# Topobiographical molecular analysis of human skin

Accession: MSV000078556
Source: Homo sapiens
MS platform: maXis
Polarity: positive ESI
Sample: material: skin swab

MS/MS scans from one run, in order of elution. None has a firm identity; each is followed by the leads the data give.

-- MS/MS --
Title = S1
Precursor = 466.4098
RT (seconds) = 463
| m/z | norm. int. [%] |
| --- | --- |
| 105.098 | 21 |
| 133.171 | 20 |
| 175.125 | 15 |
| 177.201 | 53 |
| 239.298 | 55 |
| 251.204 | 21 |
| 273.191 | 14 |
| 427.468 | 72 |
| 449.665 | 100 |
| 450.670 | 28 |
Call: Ion formula probably C25H56NO6+. This scan alone may not settle the call. Some main peaks are unassigned, so the spectrum may be mixed.

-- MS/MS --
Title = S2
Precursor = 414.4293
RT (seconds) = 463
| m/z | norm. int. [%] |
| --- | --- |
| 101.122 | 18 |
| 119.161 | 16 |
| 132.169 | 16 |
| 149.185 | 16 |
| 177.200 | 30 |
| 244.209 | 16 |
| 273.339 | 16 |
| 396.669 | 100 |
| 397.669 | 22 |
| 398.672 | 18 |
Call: Ion formula probably C26H56NO2+. This scan alone may not settle the call.

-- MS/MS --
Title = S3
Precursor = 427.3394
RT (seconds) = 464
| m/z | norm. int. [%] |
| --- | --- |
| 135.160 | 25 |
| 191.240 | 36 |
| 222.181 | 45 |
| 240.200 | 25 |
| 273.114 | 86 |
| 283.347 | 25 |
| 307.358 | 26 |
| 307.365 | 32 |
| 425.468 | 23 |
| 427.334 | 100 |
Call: Ion formula probably C23H48NaO5+. Another ion of the same compound would help confirm this.

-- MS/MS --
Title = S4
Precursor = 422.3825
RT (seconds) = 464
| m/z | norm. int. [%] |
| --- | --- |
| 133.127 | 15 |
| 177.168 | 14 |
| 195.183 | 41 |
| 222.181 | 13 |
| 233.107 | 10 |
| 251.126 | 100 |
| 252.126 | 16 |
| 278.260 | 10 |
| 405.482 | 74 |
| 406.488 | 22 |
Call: Ion formula probably C23H52NO5+. This scan alone may not settle the call. Some main peaks are unassigned, so the spectrum may be mixed.

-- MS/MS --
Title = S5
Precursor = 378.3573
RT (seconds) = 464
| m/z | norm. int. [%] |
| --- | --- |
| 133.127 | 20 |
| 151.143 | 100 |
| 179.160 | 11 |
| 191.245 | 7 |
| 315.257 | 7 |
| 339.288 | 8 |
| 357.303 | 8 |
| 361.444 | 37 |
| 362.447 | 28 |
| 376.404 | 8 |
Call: The ion is C21H48NO4+. This scan alone may not settle the call. Some main peaks are unassigned, so the spectrum may be mixed.

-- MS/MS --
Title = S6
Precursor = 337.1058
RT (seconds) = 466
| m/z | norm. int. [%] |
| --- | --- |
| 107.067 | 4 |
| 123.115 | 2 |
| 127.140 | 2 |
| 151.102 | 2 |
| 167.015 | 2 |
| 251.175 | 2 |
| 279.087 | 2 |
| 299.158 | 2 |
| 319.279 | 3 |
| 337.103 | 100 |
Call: Ion formula probably C18H18NaO5+. Another ion of the same compound would help confirm this.

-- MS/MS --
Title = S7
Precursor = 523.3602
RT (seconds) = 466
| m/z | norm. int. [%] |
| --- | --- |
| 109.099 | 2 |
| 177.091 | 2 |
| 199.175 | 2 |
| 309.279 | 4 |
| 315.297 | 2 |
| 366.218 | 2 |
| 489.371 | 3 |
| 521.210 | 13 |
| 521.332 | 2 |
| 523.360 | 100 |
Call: The ion is C28H52NaO7+. Another ion of the same compound would help confirm this.

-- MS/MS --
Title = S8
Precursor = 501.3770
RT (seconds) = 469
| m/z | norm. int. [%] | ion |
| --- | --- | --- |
| 227.126 | 83 | C12H19O4+ |
| 243.125 | 16 |  |
| 245.136 | 87 | C12H21O5+ |
| 246.139 | 24 |  |
| 313.272 | 100 | C19H37O3+ |
| 314.276 | 40 |  |
| 481.348 | 12 |  |
| 482.351 | 15 |  |
| 483.366 | 60 | C28H51O6+ (H2O lost) |
| 484.370 | 19 |  |
Call: Ion formula probably C28H53O7+.

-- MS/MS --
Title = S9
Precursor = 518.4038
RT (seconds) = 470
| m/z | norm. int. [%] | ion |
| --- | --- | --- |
| 125.094 | 10 | C8H13O+ |
| 227.127 | 71 | C12H19O4+ |
| 228.129 | 13 |  |
| 243.121 | 13 | C12H19O5+ |
| 245.138 | 41 | C12H21O5+ |
| 313.272 | 35 | C19H37O3+ |
| 481.353 | 13 |  |
| 482.356 | 10 |  |
| 483.366 | 100 | C28H51O6+ (H2O + NH3 lost) |
| 484.372 | 35 |  |
Call: Ion formula probably C28H56NO7+.

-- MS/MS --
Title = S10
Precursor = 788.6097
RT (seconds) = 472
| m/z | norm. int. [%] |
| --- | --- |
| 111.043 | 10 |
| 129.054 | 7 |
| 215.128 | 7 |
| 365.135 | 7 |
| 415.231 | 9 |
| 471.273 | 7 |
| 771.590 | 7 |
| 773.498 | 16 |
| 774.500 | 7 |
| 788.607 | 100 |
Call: Ion formula probably C40H86NO13+. This scan alone may not settle the call.

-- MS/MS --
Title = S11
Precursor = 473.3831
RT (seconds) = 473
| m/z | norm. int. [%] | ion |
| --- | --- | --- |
| 143.109 | 6 |  |
| 199.133 | 5 | C11H19O3+ |
| 217.142 | 20 | C11H21O4+ |
| 218.142 | 6 |  |
| 239.236 | 14 | C16H31O+ |
| 313.273 | 30 | C19H37O3+ |
| 455.370 | 100 | C27H51O5+ (H2O lost) |
| 456.374 | 28 |  |
| 457.378 | 9 |  |
| 471.273 | 19 |  |
Call: Ion formula probably C27H53O6+.

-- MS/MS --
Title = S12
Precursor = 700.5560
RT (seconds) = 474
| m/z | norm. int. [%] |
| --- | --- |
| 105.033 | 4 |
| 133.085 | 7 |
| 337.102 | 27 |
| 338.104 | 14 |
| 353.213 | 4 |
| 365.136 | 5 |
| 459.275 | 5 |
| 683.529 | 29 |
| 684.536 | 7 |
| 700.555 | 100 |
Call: Ion formula probably C36H78NO11+. This scan alone may not settle the call.

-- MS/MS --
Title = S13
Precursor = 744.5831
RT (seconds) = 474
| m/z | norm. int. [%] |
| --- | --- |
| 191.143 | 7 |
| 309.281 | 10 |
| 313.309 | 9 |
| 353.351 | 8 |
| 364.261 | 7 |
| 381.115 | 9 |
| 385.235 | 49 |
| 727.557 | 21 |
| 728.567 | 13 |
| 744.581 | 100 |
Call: Ion formula probably C38H82NO12+. This scan alone may not settle the call.

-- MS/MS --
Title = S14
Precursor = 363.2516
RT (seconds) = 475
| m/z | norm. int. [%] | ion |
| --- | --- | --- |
| 105.035 | 18 |  |
| 106.036 | 17 |  |
| 121.029 | 18 | C7H5O2+ |
| 149.022 | 100 | C8H5O3+ |
| 150.027 | 9 |  |
| 163.073 | 27 | C10H11O2+ |
| 164.076 | 28 |  |
| 167.033 | 17 | C8H7O4+ |
| 243.098 | 9 |  |
| 265.141 | 16 | C15H21O4+ (C7H14 lost) |
Call: [M+H]+ of C22H34O4; a weak lead is Diheptyl phthalate, CCCCCCCOC(=O)c1ccccc1C(=O)OCCCCCCC or something close to it. Class: Benzene and substituted derivatives.
Chance of each structure for C22H34O4 [M+H]+: diheptyl benzene-1,4-dicarboxylate, CCCCCCCOC(=O)c1ccc(C(=O)OCCCCCCC)cc1: 9%; bis(5-methylhexyl) benzene-1,4-dicarboxylate, CC(C)CCCCOC(=O)c1ccc(C(=O)OCCCCC(C)C)cc1: 5%; Diheptyl phthalate, CCCCCCCOC(=O)c1ccccc1C(=O)OCCCCCCC: 5%; bis(2,4-dimethylpentan-3-yl) benzene-1,4-dicarboxylate, CC(C)C(OC(=O)c1ccc(C(=O)OC(C(C)C)C(C)C)cc1)C(C)C: 5%; bis(2-methylhexyl) benzene-1,4-dicarboxylate, CCCCC(C)COC(=O)c1ccc(C(=O)OCC(C)CCCC)cc1: 3%; other: 73%

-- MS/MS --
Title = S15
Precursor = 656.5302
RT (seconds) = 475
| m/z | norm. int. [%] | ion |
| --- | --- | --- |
| 133.084 | 6 |  |
| 177.109 | 5 |  |
| 221.137 | 8 |  |
| 313.308 | 5 | C20H41O2+ |
| 314.311 | 4 |  |
| 357.339 | 6 |  |
| 639.502 | 43 | C34H71O10+ (NH3 lost) |
| 640.511 | 11 |  |
| 653.434 | 5 |  |
| 656.529 | 100 | precursor |
Call: Ion formula probably C34H74NO10+. Another ion of the same compound would help confirm this.

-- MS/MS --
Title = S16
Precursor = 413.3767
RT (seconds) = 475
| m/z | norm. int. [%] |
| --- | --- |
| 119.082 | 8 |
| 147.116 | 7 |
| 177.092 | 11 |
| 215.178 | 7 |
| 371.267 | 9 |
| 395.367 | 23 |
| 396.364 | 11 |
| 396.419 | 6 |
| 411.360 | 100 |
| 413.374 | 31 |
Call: Ion formula probably C29H49O+.

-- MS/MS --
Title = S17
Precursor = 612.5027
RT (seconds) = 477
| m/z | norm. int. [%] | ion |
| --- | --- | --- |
| 133.085 | 9 |  |
| 177.110 | 6 |  |
| 221.136 | 6 |  |
| 313.307 | 9 | C20H41O2+ |
| 357.332 | 6 |  |
| 371.226 | 10 | C16H35O9+ |
| 595.477 | 60 | C32H67O9+ (NH3 lost) |
| 596.480 | 26 |  |
| 597.482 | 7 |  |
| 612.504 | 100 | precursor |
Call: [M+NH4]+ of C32H66O9; a weak lead is CCCCCCCCCCCCCCCCOCCOCCOCCOCCOCCOCCOCCOCCO or something close to it. Class: Organooxygen compounds.
Chance of each structure for C32H66O9 [M+NH4]+: CCCCCCCCCCCCCCCCOCCOCCOCCOCCOCCOCCOCCOCCO: 55%; other: 45%

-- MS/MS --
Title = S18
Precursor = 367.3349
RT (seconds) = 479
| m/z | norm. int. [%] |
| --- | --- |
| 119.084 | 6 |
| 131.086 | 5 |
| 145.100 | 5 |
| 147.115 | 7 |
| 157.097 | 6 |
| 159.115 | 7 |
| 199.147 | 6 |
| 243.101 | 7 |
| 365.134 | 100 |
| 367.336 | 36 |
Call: Ion formula probably C27H43+. This scan alone may not settle the call. Some main peaks are unassigned, so the spectrum may be mixed.

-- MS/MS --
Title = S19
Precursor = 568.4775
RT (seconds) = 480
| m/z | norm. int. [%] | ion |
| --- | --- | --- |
| 105.032 | 12 | C7H5O+ |
| 177.091 | 9 | C11H13O2+ |
| 177.109 | 10 |  |
| 313.308 | 13 |  |
| 327.199 | 9 | C14H31O8+ |
| 328.199 | 9 |  |
| 357.332 | 9 |  |
| 551.451 | 100 | C30H63O8+ (NH3 lost) |
| 552.452 | 37 |  |
| 568.476 | 88 | precursor |
Call: [M+NH4]+ of C30H62O8; a weak lead is CCCCCCCCCCCCCCCCOCCOCCOCCOCCOCCOCCOCCO or something close to it. Class: Organooxygen compounds.
Chance of each structure for C30H62O8 [M+NH4]+: CCCCCCCCCCCCCCCCOCCOCCOCCOCCOCCOCCOCCO: 52%; CCCCCCCCC(CCCCCC)COCCOCCOCCOCCOCCOCCOCCO: 4%; other: 44%

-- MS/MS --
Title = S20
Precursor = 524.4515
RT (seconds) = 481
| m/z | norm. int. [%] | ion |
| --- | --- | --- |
| 133.085 | 17 |  |
| 177.111 | 10 |  |
| 221.135 | 4 |  |
| 283.173 | 25 | C12H27O7+ |
| 313.308 | 11 |  |
| 357.331 | 5 |  |
| 507.424 | 100 | C28H59O7+ (NH3 lost) |
| 508.427 | 30 |  |
| 509.430 | 7 |  |
| 524.451 | 30 | precursor |
Call: [M+NH4]+ of C28H58O7; a weak lead is CCCCCCCCCCCCCCCCOCCOCCOCCOCCOCCOCCO or something close to it. Class: Organooxygen compounds.
Chance of each structure for C28H58O7 [M+NH4]+: CCCCCCCCCCCCCCCCOCCOCCOCCOCCOCCOCCO: 51%; other: 49%

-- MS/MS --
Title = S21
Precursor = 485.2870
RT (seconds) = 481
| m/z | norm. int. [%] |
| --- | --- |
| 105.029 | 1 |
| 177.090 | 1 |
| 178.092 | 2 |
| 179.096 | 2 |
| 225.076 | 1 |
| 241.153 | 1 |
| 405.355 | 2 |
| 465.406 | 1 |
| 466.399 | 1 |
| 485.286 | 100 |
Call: The ion is C27H42NaO6+. Another ion of the same compound would help confirm this.

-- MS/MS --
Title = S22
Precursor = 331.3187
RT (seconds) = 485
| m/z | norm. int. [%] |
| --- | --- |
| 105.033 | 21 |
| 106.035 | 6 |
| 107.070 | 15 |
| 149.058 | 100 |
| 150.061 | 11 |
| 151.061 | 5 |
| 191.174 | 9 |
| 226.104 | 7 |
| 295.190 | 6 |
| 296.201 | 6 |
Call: Ion formula probably C20H43O3+. This scan alone may not settle the call.

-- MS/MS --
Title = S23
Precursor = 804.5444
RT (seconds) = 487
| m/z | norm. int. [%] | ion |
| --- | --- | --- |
| 215.127 | 41 | C11H19O4+ |
| 216.128 | 20 |  |
| 341.265 | 21 | C20H37O4+ |
| 365.134 | 30 |  |
| 429.247 | 26 | C22H37O8+ |
| 459.320 | 48 |  |
| 460.322 | 22 |  |
| 787.522 | 45 | C42H75O13+ (NH3 lost) |
| 788.515 | 23 | C41H74NO13+ (CH4 lost) |
| 804.542 | 100 | precursor |
Call: Ion formula probably C42H78NO13+.

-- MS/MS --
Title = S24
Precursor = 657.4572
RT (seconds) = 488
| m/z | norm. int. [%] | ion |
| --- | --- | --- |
| 213.111 | 33 | C11H17O4+ |
| 227.125 | 59 | C12H19O4+ |
| 313.270 | 28 | C19H37O3+ |
| 383.206 | 72 | C20H31O7+ |
| 384.209 | 24 |  |
| 401.214 | 100 | C20H33O8+ |
| 402.218 | 24 |  |
| 469.350 | 30 | C27H49O6+ |
| 639.448 | 63 | C36H63O9+ (H2O lost) |
| 640.449 | 45 |  |
Call: Ion formula probably C36H65O10+.

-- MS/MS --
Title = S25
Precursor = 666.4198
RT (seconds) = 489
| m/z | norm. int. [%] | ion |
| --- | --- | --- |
| 105.031 | 19 |  |
| 111.041 | 16 |  |
| 177.090 | 100 | C11H13O2+ |
| 309.275 | 17 | C20H37O2+ |
| 327.248 | 50 | C19H35O4+ |
| 328.256 | 18 |  |
| 377.190 | 34 | C21H29O6+ |
| 527.359 | 16 | C29H51O8+ |
| 649.395 | 16 | C36H57O10+ (NH3 lost) |
| 666.420 | 55 | precursor |
Call: Likely formula C36H56O10 ([M+NH4]+, ion C36H60NO10+).

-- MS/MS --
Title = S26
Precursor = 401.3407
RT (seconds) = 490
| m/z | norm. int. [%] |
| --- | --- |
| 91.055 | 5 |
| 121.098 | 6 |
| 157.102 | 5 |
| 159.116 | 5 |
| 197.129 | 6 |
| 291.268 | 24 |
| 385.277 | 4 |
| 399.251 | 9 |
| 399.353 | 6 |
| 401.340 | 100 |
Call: Ion formula probably C27H45O2+.

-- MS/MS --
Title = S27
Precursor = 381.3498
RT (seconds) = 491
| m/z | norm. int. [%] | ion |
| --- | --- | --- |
| 105.068 | 16 | C8H9+ |
| 119.086 | 15 | C9H11+ |
| 131.081 | 10 |  |
| 133.099 | 17 | C10H13+ |
| 141.162 | 24 | C10H21+ |
| 142.167 | 10 |  |
| 145.101 | 14 | C11H13+ |
| 147.115 | 12 | C11H15+ |
| 159.117 | 18 | C12H15+ |
| 381.349 | 100 | precursor |
Call: Ion formula probably C28H45+. This scan alone may not settle the call.
Chance of each structure for C28H44 [M+H]+: C=C(CCC(C)C1CCC2C3CC=C4C=CCCC4(C)C3CCC12C)C(C)C: 10%; CC(C)C(C)CCC(C)C1CCC2C3C=CC4=CC=CCC4(C)C3CCC12C: 4%; CC(C)CCCC(C)C1CCC2C3=CC=C4C=CCCC4(C)C3(C)CCC21C: 3%; other: 83%

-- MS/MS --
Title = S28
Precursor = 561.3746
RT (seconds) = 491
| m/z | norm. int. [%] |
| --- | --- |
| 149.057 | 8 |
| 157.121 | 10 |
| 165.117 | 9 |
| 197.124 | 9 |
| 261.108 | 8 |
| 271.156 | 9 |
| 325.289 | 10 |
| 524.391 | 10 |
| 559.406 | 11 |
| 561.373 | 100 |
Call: Ion formula probably C31H54NaO7+. Another ion of the same compound would help confirm this.

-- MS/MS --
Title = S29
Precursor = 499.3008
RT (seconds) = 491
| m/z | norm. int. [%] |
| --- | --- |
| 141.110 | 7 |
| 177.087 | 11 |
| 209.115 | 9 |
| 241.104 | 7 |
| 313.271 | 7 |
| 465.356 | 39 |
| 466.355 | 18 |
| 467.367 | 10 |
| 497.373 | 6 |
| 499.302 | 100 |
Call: The ion is C28H44NaO6+. Another ion of the same compound would help confirm this.

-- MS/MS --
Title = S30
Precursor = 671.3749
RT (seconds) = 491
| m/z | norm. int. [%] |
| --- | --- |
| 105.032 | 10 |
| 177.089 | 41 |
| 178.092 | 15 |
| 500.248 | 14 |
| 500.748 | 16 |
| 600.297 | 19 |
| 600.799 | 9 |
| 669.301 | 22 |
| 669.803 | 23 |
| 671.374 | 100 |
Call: Ion formula probably C36H56NaO10+. Another ion of the same compound would help confirm this.

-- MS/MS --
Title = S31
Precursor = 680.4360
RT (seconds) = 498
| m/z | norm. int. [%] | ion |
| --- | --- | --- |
| 105.033 | 28 | C7H5O+ |
| 177.090 | 100 | C11H13O2+ |
| 178.092 | 16 |  |
| 337.106 | 13 | C20H17O5+ |
| 341.267 | 60 | C20H37O4+ |
| 365.134 | 51 |  |
| 377.194 | 48 | C21H29O6+ |
| 541.371 | 21 | C30H53O8+ |
| 663.408 | 26 | C37H59O10+ (NH3 lost) |
| 680.440 | 45 | precursor |
Call: Likely formula C37H58O10 ([M+NH4]+, ion C37H62NO10+).

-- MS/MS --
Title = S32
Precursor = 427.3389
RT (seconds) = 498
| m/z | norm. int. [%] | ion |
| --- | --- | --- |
| 121.098 | 25 |  |
| 125.058 | 39 | C7H9O2+ |
| 135.117 | 23 | C10H15+ |
| 203.178 | 26 | C15H23+ |
| 205.195 | 53 | C15H25+ |
| 217.193 | 28 | C16H25+ |
| 329.279 | 31 | C23H37O+ (C2H10O4 lost) |
| 385.281 | 100 |  |
| 407.363 | 35 |  |
| 425.374 | 70 |  |
Call: Ion formula probably C25H47O5+. Another ion of the same compound would help confirm this.

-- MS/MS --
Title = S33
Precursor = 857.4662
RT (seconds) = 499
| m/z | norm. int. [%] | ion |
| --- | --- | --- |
| 105.034 | 6 | C7H5O+ |
| 177.089 | 17 |  |
| 201.110 | 4 |  |
| 423.195 | 4 |  |
| 481.272 | 7 |  |
| 545.230 | 7 |  |
| 623.305 | 8 |  |
| 746.344 | 4 |  |
| 853.524 | 4 |  |
| 857.464 | 100 | precursor |
Call: Likely formula C45H70O14 ([M+Na]+, ion C45H70NaO14+). Another ion of the same compound would help confirm this.

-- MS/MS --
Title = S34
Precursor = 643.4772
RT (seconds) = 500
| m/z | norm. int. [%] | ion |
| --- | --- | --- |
| 227.124 | 56 | C12H19O4+ |
| 245.138 | 27 | C12H21O5+ |
| 313.267 | 24 |  |
| 369.226 | 61 | C20H33O6+ |
| 387.237 | 86 | C20H35O7+ |
| 455.372 | 43 | C27H51O5+ |
| 483.368 | 50 | C28H51O6+ |
| 484.373 | 21 |  |
| 625.468 | 100 | C36H65O8+ (H2O lost) |
| 626.471 | 53 |  |
Call: Ion formula probably C36H67O9+.
